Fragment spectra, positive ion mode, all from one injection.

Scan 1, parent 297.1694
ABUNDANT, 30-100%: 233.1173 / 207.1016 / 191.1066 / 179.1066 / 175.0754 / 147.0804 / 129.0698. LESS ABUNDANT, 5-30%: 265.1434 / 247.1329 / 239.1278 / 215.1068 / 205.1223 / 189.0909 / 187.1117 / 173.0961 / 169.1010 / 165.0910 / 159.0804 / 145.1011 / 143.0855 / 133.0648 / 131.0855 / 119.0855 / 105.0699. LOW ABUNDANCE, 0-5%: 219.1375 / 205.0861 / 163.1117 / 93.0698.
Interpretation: Tentative composition C16H25O5+. Observed at 6.5 min.
Peak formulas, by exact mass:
- 93.0698 C7H9+
- 105.0699 C8H9+
- 119.0855 C9H11+
- 129.0698 C10H9+
- 131.0855 C10H11+
- 133.0648 C9H9O+
- 143.0855 C11H11+
- 145.1011 C11H13+
- 147.0804 C10H11O+
- 159.0804 C11H11O+
- 163.1117 C11H15O+
- 165.0910 C10H13O2+
- 169.1010 C13H13+
- 179.1066 C11H15O2+
- 187.1117 C13H15O+
- 191.1066 C12H15O2+
- 205.1223 C13H17O2+
- 207.1016 C12H15O3+
- 215.1068 C14H15O2+
- 219.1375 C14H19O2+
- 233.1173 C14H17O3+
- 239.1278 C13H19O4+
- 247.1329 C15H19O3+
- 265.1434 C15H21O4+

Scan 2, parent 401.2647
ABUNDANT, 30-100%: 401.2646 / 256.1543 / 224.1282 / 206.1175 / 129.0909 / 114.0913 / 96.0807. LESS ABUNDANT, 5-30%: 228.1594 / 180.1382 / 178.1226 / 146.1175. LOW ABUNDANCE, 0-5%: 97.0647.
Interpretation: Tentatively COC(=O)CCCCCNC(=O)CCCCC(=O)NCCCCCC(=O)OC (C20H36N2O6, [M+H]+). Observed at 6.5 min.
Peak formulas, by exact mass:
- 96.0807 C6H10N+
- 97.0647 C6H9O+
- 114.0913 C6H12NO+
- 129.0909 C7H13O2+
- 146.1175 C7H16NO2+
- 178.1226 C11H16NO+
- 180.1382 C11H18NO+
- 206.1175 C12H16NO2+
- 224.1282 C12H18NO3+
- 228.1594 C12H22NO3+
- 256.1543 C13H22NO4+
- 401.2646 C20H37N2O6+ precursor
Ranked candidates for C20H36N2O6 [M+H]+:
- COC(=O)CCCCCNC(=O)CCCCC(=O)NCCCCCC(=O)OC, p=0.63
- not listed, p=0.37

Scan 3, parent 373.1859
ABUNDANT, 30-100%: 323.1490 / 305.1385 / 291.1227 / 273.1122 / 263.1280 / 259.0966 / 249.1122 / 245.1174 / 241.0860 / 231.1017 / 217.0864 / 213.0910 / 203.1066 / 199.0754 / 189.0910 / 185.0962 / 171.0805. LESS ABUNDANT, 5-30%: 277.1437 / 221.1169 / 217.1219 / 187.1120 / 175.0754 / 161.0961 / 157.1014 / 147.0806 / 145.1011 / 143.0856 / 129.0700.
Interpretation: C18H29O8+; most likely C18H28O8 as [M+H]+. No structure assigned. Observed at 6.6 min.
Peak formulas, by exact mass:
- 129.0700 C10H9+
- 143.0856 C11H11+
- 145.1011 C11H13+
- 147.0806 C10H11O+
- 157.1014 C12H13+
- 161.0961 C11H13O+
- 171.0805 C12H11O+
- 175.0754 C11H11O2+
- 185.0962 C13H13O+
- 187.1120 C13H15O+
- 189.0910 C12H13O2+
- 199.0754 C13H11O2+
- 203.1066 C13H15O2+
- 221.1169 C13H17O3+
- 241.0860 C15H13O3+
- 245.1174 C15H17O3+
- 259.0966 C15H15O4+
- 263.1280 C15H19O4+
- 273.1122 C16H17O4+
- 277.1437 C16H21O4+
- 291.1227 C16H19O5+
- 305.1385 C17H21O5+
- 323.1490 C17H23O6+

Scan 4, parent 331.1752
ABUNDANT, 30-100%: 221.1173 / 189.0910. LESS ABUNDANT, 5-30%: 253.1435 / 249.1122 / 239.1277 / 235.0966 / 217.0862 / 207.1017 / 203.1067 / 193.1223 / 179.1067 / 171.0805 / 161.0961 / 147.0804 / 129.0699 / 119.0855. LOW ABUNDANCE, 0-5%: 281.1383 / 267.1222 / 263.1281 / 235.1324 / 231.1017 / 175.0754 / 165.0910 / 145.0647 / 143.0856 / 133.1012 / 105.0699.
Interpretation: C16H27O7+; most likely C16H26O7 as [M+H]+. No structure assigned. Observed at 6.6 min.
Peak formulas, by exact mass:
- 119.0855 C9H11+
- 129.0699 C10H9+
- 143.0856 C11H11+
- 147.0804 C10H11O+
- 161.0961 C11H13O+
- 171.0805 C12H11O+
- 175.0754 C11H11O2+
- 179.1067 C11H15O2+
- 193.1223 C12H17O2+
- 203.1067 C13H15O2+
- 217.0862 C13H13O3+
- 221.1173 C13H17O3+
- 235.0966 C13H15O4+
- 239.1277 C13H19O4+
- 249.1122 C14H17O4+
- 253.1435 C14H21O4+

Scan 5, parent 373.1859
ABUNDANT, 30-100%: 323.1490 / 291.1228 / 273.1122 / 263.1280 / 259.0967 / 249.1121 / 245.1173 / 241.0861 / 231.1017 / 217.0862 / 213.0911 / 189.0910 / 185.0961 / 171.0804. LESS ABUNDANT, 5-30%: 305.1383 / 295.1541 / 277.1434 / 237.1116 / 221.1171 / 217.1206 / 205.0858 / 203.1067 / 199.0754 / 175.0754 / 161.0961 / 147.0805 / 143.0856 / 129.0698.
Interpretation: C18H29O8+; most likely C18H28O8 as [M+H]+. No structure assigned. Observed at 6.7 min.
Peak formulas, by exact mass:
- 129.0698 C10H9+
- 143.0856 C11H11+
- 147.0805 C10H11O+
- 161.0961 C11H13O+
- 171.0804 C12H11O+
- 175.0754 C11H11O2+
- 185.0961 C13H13O+
- 189.0910 C12H13O2+
- 199.0754 C13H11O2+
- 203.1067 C13H15O2+
- 205.0858 C12H13O3+
- 221.1171 C13H17O3+
- 237.1116 C13H17O4+
- 241.0861 C15H13O3+
- 245.1173 C15H17O3+
- 259.0967 C15H15O4+
- 263.1280 C15H19O4+
- 273.1122 C16H17O4+
- 277.1434 C16H21O4+
- 291.1228 C16H19O5+
- 295.1541 C16H23O5+
- 305.1383 C17H21O5+
- 323.1490 C17H23O6+

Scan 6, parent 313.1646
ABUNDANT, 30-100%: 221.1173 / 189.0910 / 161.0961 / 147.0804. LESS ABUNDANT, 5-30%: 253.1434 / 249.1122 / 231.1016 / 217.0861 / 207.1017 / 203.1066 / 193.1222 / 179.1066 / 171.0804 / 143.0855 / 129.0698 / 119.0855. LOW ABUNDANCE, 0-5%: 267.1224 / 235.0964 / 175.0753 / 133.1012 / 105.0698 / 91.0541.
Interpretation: C16H25O6+; most likely C16H24O6 as [M+H]+. No structure assigned. Observed at 6.7 min.
Peak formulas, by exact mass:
- 119.0855 C9H11+
- 129.0698 C10H9+
- 133.1012 C10H13+
- 143.0855 C11H11+
- 147.0804 C10H11O+
- 161.0961 C11H13O+
- 171.0804 C12H11O+
- 179.1066 C11H15O2+
- 193.1222 C12H17O2+
- 203.1066 C13H15O2+
- 207.1017 C12H15O3+
- 217.0861 C13H13O3+
- 221.1173 C13H17O3+
- 231.1016 C14H15O3+
- 249.1122 C14H17O4+
- 253.1434 C14H21O4+

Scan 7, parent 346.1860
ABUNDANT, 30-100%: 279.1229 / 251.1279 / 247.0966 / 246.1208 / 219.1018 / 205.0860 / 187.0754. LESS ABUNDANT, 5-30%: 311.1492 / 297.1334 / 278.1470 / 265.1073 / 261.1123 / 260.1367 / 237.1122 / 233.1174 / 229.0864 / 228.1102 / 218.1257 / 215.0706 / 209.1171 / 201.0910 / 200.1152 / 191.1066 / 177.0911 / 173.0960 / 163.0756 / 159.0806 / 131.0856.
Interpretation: C16H28NO7+; most likely C16H24O7 as [M+NH4]+. No structure assigned. Observed at 6.7 min.
Peak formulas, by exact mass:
- 131.0856 C10H11+
- 159.0806 C11H11O+
- 163.0756 C10H11O2+
- 173.0960 C12H13O+
- 177.0911 C11H13O2+
- 187.0754 C12H11O2+
- 201.0910 C13H13O2+
- 209.1171 C12H17O3+
- 215.0706 C13H11O3+
- 219.1018 C13H15O3+
- 229.0864 C14H13O3+
- 233.1174 C14H17O3+
- 237.1122 C13H17O4+
- 247.0966 C14H15O4+
- 251.1279 C14H19O4+
- 261.1123 C15H17O4+
- 265.1073 C14H17O5+
- 279.1229 C15H19O5+
- 297.1334 C15H21O6+
- 311.1492 C16H23O6+

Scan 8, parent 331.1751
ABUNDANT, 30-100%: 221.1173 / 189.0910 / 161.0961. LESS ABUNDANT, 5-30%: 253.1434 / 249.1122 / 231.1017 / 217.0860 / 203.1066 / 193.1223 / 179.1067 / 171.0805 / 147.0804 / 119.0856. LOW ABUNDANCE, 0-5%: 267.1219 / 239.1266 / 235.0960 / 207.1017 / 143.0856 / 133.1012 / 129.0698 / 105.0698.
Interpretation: C16H27O7+; most likely C16H26O7 as [M+H]+. No structure assigned. Observed at 6.7 min.
Peak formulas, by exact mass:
- 119.0856 C9H11+
- 129.0698 C10H9+
- 143.0856 C11H11+
- 147.0804 C10H11O+
- 161.0961 C11H13O+
- 171.0805 C12H11O+
- 179.1067 C11H15O2+
- 193.1223 C12H17O2+
- 203.1066 C13H15O2+
- 217.0860 C13H13O3+
- 221.1173 C13H17O3+
- 231.1017 C14H15O3+
- 249.1122 C14H17O4+
- 253.1434 C14H21O4+

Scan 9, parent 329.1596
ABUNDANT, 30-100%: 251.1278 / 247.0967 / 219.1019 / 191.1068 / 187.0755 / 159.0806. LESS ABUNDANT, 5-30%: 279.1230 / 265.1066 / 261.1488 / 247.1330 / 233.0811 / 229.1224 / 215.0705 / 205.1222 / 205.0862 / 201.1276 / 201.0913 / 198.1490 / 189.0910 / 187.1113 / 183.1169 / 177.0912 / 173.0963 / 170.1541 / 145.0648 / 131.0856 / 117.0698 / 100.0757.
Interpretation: C16H25O7+; most likely C16H24O7 as [M+H]+. No structure assigned. Observed at 6.8 min.
Peak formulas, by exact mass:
- 117.0698 C9H9+
- 131.0856 C10H11+
- 145.0648 C10H9O+
- 159.0806 C11H11O+
- 173.0963 C12H13O+
- 177.0912 C11H13O2+
- 183.1169 C14H15+
- 187.1113 C13H15O+
- 191.1068 C12H15O2+
- 201.0913 C13H13O2+
- 201.1276 C14H17O+
- 205.1222 C13H17O2+
- 215.0705 C13H11O3+
- 219.1019 C13H15O3+
- 229.1224 C15H17O2+
- 233.0811 C13H13O4+
- 247.0967 C14H15O4+
- 247.1330 C15H19O3+
- 251.1278 C14H19O4+
- 265.1066 C14H17O5+
- 279.1230 C15H19O5+

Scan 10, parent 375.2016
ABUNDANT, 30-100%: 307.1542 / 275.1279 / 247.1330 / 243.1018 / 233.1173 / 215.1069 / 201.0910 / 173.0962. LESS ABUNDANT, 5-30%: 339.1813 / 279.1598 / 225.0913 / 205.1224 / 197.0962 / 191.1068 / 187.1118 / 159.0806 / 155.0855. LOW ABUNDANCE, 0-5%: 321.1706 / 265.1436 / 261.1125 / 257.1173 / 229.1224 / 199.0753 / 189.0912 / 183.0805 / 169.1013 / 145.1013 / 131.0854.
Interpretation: C18H31O8+; most likely C18H30O8 as [M+H]+. No structure assigned. Observed at 7.0 min.
Peak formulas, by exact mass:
- 145.1013 C11H13+
- 155.0855 C12H11+
- 159.0806 C11H11O+
- 169.1013 C13H13+
- 173.0962 C12H13O+
- 183.0805 C13H11O+
- 187.1118 C13H15O+
- 191.1068 C12H15O2+
- 197.0962 C14H13O+
- 201.0910 C13H13O2+
- 205.1224 C13H17O2+
- 229.1224 C15H17O2+
- 243.1018 C15H15O3+
- 247.1330 C15H19O3+
- 257.1173 C16H17O3+
- 265.1436 C15H21O4+
- 275.1279 C16H19O4+
- 279.1598 C16H23O4+
- 307.1542 C17H23O5+
- 339.1813 C18H27O6+

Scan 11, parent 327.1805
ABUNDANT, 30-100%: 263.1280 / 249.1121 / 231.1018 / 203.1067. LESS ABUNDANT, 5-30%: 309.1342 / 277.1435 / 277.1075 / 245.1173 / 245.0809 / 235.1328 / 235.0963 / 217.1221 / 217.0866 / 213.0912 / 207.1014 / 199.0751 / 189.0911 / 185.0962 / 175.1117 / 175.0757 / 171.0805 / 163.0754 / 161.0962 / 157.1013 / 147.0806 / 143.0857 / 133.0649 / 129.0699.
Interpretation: C17H27O6+; most likely C17H26O6 as [M+H]+. No structure assigned. Observed at 7.0 min.
Peak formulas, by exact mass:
- 129.0699 C10H9+
- 133.0649 C9H9O+
- 143.0857 C11H11+
- 147.0806 C10H11O+
- 157.1013 C12H13+
- 161.0962 C11H13O+
- 163.0754 C10H11O2+
- 171.0805 C12H11O+
- 175.0757 C11H11O2+
- 175.1117 C12H15O+
- 207.1014 C12H15O3+
- 213.0912 C14H13O2+
- 217.1221 C14H17O2+
- 231.1018 C14H15O3+
- 235.1328 C14H19O3+
- 245.1173 C15H17O3+
- 249.1121 C14H17O4+
- 263.1280 C15H19O4+
- 277.1435 C16H21O4+

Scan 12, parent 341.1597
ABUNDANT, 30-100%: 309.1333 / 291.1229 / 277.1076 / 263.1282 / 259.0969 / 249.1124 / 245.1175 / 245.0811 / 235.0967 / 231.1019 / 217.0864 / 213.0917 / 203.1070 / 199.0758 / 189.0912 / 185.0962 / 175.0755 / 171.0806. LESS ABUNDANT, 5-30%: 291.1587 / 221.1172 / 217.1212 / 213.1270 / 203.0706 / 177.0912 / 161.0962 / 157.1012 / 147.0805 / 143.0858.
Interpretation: C17H25O7+; most likely C17H24O7 as [M+H]+. No structure assigned. Observed at 7.0 min.
Peak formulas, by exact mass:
- 143.0858 C11H11+
- 147.0805 C10H11O+
- 157.1012 C12H13+
- 161.0962 C11H13O+
- 171.0806 C12H11O+
- 175.0755 C11H11O2+
- 177.0912 C11H13O2+
- 185.0962 C13H13O+
- 189.0912 C12H13O2+
- 203.1070 C13H15O2+
- 213.0917 C14H13O2+
- 213.1270 C15H17O+
- 221.1172 C13H17O3+
- 231.1019 C14H15O3+
- 235.0967 C13H15O4+
- 245.0811 C14H13O4+
- 245.1175 C15H17O3+
- 249.1124 C14H17O4+
- 259.0969 C15H15O4+
- 263.1282 C15H19O4+
- 277.1076 C15H17O5+
- 291.1229 C16H19O5+
- 309.1333 C16H21O6+

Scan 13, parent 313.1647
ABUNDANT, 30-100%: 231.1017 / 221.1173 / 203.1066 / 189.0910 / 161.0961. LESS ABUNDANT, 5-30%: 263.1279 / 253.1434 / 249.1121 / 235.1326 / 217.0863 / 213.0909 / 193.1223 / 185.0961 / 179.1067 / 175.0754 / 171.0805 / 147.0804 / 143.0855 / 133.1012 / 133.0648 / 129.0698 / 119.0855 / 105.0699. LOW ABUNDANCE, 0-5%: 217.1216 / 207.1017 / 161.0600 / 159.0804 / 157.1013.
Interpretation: C16H25O6+; most likely C16H24O6 as [M+H]+. No structure assigned. Observed at 7.0 min.
Peak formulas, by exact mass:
- 105.0699 C8H9+
- 119.0855 C9H11+
- 129.0698 C10H9+
- 133.0648 C9H9O+
- 133.1012 C10H13+
- 143.0855 C11H11+
- 147.0804 C10H11O+
- 159.0804 C11H11O+
- 161.0961 C11H13O+
- 171.0805 C12H11O+
- 179.1067 C11H15O2+
- 185.0961 C13H13O+
- 193.1223 C12H17O2+
- 203.1066 C13H15O2+
- 207.1017 C12H15O3+
- 213.0909 C14H13O2+
- 217.0863 C13H13O3+
- 217.1216 C14H17O2+
- 221.1173 C13H17O3+
- 231.1017 C14H15O3+
- 235.1326 C14H19O3+
- 249.1121 C14H17O4+
- 253.1434 C14H21O4+
- 263.1279 C15H19O4+

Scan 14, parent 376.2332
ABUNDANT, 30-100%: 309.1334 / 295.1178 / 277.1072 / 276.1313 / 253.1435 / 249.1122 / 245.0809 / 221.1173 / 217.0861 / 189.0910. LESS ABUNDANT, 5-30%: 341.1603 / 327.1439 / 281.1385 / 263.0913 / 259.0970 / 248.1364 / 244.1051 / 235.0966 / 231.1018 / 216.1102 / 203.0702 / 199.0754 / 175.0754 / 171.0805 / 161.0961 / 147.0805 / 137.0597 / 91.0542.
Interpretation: Probably not a sample metabolite as such: calcium adduct ion, CaC13H37N4O4Na+. Observed at 7.1 min.

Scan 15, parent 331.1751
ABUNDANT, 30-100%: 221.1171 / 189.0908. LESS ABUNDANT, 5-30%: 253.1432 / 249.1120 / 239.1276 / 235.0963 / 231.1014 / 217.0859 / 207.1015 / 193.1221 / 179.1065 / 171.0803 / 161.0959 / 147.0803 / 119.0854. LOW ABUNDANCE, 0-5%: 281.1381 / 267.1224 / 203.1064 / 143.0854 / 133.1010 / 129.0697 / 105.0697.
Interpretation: C16H27O7+; most likely C16H26O7 as [M+H]+. No structure assigned. Observed at 7.1 min.
Peak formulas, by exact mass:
- 119.0854 C9H11+
- 147.0803 C10H11O+
- 161.0959 C11H13O+
- 171.0803 C12H11O+
- 179.1065 C11H15O2+
- 193.1221 C12H17O2+
- 203.1064 C13H15O2+
- 217.0859 C13H13O3+
- 221.1171 C13H17O3+
- 231.1014 C14H15O3+
- 235.0963 C13H15O4+
- 239.1276 C13H19O4+
- 249.1120 C14H17O4+
- 253.1432 C14H21O4+

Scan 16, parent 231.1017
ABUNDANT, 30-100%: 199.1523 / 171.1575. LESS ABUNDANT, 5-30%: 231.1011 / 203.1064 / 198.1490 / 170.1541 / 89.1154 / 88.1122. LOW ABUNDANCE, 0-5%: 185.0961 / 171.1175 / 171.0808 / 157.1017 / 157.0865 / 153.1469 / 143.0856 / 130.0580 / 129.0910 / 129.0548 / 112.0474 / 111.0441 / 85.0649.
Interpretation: Tentative composition C14H15O3+. Some main peaks are unassigned, so the spectrum may be mixed. Observed at 7.2 min.

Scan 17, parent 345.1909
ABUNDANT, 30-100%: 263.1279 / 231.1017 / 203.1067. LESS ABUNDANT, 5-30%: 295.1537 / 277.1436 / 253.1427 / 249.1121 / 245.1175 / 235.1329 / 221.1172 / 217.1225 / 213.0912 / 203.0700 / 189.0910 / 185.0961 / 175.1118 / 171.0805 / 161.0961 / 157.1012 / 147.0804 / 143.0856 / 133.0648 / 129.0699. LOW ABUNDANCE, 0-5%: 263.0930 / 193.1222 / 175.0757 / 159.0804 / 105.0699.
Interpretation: C17H29O7+; most likely C17H28O7 as [M+H]+. No structure assigned. Observed at 7.2 min.
Peak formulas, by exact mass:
- 105.0699 C8H9+
- 129.0699 C10H9+
- 133.0648 C9H9O+
- 143.0856 C11H11+
- 147.0804 C10H11O+
- 157.1012 C12H13+
- 159.0804 C11H11O+
- 161.0961 C11H13O+
- 171.0805 C12H11O+
- 175.0757 C11H11O2+
- 175.1118 C12H15O+
- 185.0961 C13H13O+
- 189.0910 C12H13O2+
- 193.1222 C12H17O2+
- 213.0912 C14H13O2+
- 217.1225 C14H17O2+
- 231.1017 C14H15O3+
- 235.1329 C14H19O3+
- 245.1175 C15H17O3+
- 249.1121 C14H17O4+
- 253.1427 C14H21O4+
- 263.1279 C15H19O4+
- 277.1436 C16H21O4+
- 295.1537 C16H23O5+

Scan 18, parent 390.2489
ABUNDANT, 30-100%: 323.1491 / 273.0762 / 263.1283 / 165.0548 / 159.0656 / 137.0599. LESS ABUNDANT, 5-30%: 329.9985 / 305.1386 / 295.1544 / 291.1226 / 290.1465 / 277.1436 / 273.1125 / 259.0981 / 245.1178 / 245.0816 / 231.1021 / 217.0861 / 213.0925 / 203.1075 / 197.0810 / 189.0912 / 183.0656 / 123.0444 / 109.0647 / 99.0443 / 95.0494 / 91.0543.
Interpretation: Tentative composition C19H36NO7+. This ion alone may not settle the call. Observed at 7.2 min.
Peak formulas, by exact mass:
- 91.0543 C7H7+
- 95.0494 C6H7O+
- 99.0443 C5H7O2+
- 109.0647 C7H9O+
- 123.0444 C7H7O2+
- 137.0599 C8H9O2+
- 159.0656 C7H11O4+
- 165.0548 C9H9O3+
- 183.0656 C9H11O4+
- 189.0912 C12H13O2+
- 197.0810 C10H13O4+
- 203.1075 C13H15O2+
- 277.1436 C16H21O4+
- 295.1544 C16H23O5+

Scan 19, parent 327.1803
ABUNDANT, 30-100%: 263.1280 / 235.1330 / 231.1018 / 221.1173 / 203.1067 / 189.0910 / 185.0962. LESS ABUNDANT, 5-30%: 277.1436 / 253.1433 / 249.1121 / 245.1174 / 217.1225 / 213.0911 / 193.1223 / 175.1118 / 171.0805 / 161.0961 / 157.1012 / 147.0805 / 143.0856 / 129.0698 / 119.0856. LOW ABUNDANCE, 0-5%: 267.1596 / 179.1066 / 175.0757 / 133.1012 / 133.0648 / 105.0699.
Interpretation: C17H27O6+; most likely C17H26O6 as [M+H]+. No structure assigned. Observed at 7.3 min.
Peak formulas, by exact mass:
- 105.0699 C8H9+
- 119.0856 C9H11+
- 129.0698 C10H9+
- 133.0648 C9H9O+
- 133.1012 C10H13+
- 143.0856 C11H11+
- 147.0805 C10H11O+
- 157.1012 C12H13+
- 161.0961 C11H13O+
- 171.0805 C12H11O+
- 175.0757 C11H11O2+
- 175.1118 C12H15O+
- 193.1223 C12H17O2+
- 213.0911 C14H13O2+
- 217.1225 C14H17O2+
- 221.1173 C13H17O3+
- 231.1018 C14H15O3+
- 235.1330 C14H19O3+
- 245.1174 C15H17O3+
- 249.1121 C14H17O4+
- 253.1433 C14H21O4+
- 263.1280 C15H19O4+
- 267.1596 C15H23O4+
- 277.1436 C16H21O4+

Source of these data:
Source given for the study: environmental samples
Acquired on: Q Exactive
Method: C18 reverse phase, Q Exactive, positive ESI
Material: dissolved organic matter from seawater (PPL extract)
Extract: solid phase extraction (PPL), methanol
Project: Lab ETNP 2017 and 2018
